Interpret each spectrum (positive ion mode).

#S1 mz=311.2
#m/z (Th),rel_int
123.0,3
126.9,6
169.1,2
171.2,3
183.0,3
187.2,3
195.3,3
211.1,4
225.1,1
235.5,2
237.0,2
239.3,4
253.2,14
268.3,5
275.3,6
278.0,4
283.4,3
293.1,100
Best ion formula, uncertain: C18H31O4+. This spectrum alone may not be enough to confirm it. Observed at 4623 s. Collision energy 35.

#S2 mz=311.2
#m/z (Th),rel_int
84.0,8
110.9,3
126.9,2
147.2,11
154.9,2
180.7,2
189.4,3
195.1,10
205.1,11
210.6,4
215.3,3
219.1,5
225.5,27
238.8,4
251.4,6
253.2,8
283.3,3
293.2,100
Best ion formula, uncertain: C18H31O4+. This spectrum alone may not be enough to confirm it. Estimated probability 0.82. Observed at 4648 s. Collision energy 35.

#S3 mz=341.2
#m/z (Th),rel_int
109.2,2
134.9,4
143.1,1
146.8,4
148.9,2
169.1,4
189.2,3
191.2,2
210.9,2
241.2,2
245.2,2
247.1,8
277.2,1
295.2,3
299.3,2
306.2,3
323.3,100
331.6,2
Best ion formula, uncertain: C23H33O2+. This spectrum alone may not be enough to confirm it. Observed at 4661 s. Collision energy 35.

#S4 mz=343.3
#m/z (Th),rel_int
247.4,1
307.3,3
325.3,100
Best ion formula, uncertain: C20H39O2S+. This spectrum alone may not be enough to confirm it. Observed at 4683 s. Collision energy 35.

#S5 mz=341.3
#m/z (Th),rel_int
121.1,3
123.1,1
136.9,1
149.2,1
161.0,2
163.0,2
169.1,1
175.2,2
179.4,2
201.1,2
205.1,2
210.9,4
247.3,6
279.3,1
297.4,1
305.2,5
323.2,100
Best ion formula, uncertain: C23H33O2+. This spectrum alone may not be enough to confirm it. Estimated probability 0.82. Observed at 4685 s. Collision energy 35.

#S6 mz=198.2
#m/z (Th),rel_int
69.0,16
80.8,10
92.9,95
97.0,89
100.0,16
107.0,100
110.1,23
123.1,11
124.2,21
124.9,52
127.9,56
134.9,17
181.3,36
Best ion formula, uncertain: C12H24NO+. This spectrum alone may not be enough to confirm it. The spectrum may be mixed. Observed at 4711 s. Collision energy 35.

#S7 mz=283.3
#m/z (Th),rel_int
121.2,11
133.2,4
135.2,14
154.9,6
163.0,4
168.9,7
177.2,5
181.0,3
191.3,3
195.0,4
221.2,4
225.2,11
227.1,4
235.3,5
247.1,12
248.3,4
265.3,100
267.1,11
Best ion formula, uncertain: C18H35O2+. This spectrum alone may not be enough to confirm it. Observed at 4718 s. Collision energy 35.

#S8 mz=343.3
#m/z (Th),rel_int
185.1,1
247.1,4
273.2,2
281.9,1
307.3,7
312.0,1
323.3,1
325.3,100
Best ion formula, uncertain: C20H39O2S+. This spectrum alone may not be enough to confirm it. Observed at 4758 s. Collision energy 35.

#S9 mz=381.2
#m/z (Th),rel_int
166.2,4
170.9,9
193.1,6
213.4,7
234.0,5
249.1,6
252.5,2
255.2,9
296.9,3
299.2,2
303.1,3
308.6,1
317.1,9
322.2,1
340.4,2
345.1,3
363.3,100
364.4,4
Best ion formula, uncertain: C25H33O3+. This spectrum alone may not be enough to confirm it. Observed at 4778 s. Collision energy 35.

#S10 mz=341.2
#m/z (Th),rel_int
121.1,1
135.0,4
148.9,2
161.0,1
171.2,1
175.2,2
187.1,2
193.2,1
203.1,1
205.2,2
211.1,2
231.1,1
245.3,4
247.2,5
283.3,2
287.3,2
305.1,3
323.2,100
Best ion formula, uncertain: C23H33O2+. This spectrum alone may not be enough to confirm it. Observed at 4782 s. Collision energy 35.

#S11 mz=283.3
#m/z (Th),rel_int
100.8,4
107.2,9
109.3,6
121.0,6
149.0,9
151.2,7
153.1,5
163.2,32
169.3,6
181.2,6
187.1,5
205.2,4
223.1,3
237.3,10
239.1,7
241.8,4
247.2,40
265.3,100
Best ion formula, uncertain: C18H35O2+. This spectrum alone may not be enough to confirm it. Observed at 4799 s. Collision energy 35.

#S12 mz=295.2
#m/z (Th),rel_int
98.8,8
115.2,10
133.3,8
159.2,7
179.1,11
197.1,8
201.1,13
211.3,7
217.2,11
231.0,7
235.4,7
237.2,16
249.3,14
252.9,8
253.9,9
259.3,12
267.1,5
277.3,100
Best ion formula, uncertain: C18H31O3+. This spectrum alone may not be enough to confirm it. Observed at 4834 s. Collision energy 35.

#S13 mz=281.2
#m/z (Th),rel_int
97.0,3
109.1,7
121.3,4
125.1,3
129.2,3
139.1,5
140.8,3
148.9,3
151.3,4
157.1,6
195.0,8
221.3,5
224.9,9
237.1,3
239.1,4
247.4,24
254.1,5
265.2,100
Best ion formula, uncertain: C18H33O2+. This spectrum alone may not be enough to confirm it. Observed at 4835 s. Collision energy 35.

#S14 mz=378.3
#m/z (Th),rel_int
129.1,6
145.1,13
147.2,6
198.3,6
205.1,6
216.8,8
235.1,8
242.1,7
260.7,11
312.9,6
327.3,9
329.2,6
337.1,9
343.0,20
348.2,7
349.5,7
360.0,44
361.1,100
Best ion formula, uncertain: C19H40NO6+. This spectrum alone may not be enough to confirm it. Observed at 4837 s. Collision energy 35.

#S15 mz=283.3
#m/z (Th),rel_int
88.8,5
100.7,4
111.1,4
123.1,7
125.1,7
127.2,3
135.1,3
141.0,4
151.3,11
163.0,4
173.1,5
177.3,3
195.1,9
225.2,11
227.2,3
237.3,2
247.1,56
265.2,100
Best ion formula, uncertain: C18H35O2+. This spectrum alone may not be enough to confirm it. Observed at 4885 s. Collision energy 35.

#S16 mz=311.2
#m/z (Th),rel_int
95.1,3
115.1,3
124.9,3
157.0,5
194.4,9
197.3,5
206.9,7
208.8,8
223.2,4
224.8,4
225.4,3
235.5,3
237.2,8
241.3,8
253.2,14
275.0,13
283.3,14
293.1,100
Best ion formula, uncertain: C18H31O4+. This spectrum alone may not be enough to confirm it. Observed at 4888 s. Collision energy 35.

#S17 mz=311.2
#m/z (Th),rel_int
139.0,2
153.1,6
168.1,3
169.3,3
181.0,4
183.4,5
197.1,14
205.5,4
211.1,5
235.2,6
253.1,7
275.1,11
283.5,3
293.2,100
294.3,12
Best ion formula, uncertain: C18H31O4+. This spectrum alone may not be enough to confirm it. Observed at 4939 s. Collision energy 35.

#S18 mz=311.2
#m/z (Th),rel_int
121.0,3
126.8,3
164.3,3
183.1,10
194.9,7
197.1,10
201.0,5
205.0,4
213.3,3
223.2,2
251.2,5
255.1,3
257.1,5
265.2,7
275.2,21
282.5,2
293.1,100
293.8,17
Best ion formula, uncertain: C18H31O4+. This spectrum alone may not be enough to confirm it. Observed at 4961 s. Collision energy 35.

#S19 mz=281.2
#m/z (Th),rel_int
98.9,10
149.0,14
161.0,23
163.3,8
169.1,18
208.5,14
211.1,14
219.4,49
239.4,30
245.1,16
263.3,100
Best ion formula, uncertain: C18H33O2+. This spectrum alone may not be enough to confirm it. Observed at 4962 s. Collision energy 35.

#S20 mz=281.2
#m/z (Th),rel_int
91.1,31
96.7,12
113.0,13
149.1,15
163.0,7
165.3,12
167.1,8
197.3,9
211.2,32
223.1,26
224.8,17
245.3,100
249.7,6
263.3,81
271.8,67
Best ion formula, uncertain: C18H33O2+. This spectrum alone may not be enough to confirm it. Observed at 5019 s. Collision energy 35.

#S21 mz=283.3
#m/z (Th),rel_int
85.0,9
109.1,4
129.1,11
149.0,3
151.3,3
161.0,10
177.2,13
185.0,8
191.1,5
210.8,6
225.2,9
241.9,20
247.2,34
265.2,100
Best ion formula, uncertain: C18H35O2+. This spectrum alone may not be enough to confirm it. Observed at 5031 s. Collision energy 35.

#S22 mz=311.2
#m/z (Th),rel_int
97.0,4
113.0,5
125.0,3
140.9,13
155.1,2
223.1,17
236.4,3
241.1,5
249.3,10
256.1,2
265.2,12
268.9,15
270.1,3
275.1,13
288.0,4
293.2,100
Best ion formula, uncertain: C18H31O4+. This spectrum alone may not be enough to confirm it. Observed at 5035 s. Collision energy 35.

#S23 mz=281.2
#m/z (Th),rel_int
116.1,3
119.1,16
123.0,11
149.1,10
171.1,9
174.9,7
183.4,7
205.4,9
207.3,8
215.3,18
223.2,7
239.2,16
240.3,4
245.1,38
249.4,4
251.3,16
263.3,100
Best ion formula, uncertain: C18H33O2+. This spectrum alone may not be enough to confirm it. Observed at 5044 s. Collision energy 35.

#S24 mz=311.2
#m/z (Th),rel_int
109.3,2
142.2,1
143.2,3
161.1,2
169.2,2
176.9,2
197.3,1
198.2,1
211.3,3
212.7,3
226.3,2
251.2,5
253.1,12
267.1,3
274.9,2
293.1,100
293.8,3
Best ion formula, uncertain: C18H31O4+. This spectrum alone may not be enough to confirm it. Observed at 5064 s. Collision energy 35.

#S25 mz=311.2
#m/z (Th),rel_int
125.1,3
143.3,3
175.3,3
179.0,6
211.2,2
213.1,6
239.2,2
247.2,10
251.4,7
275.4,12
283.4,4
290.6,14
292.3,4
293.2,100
Best ion formula, uncertain: C18H31O4+. This spectrum alone may not be enough to confirm it. Observed at 5088 s. Collision energy 35.

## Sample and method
Mass spectrometer: LTQ-FT (Thermo Fisher Scientific)
Run details: blank injection
Title: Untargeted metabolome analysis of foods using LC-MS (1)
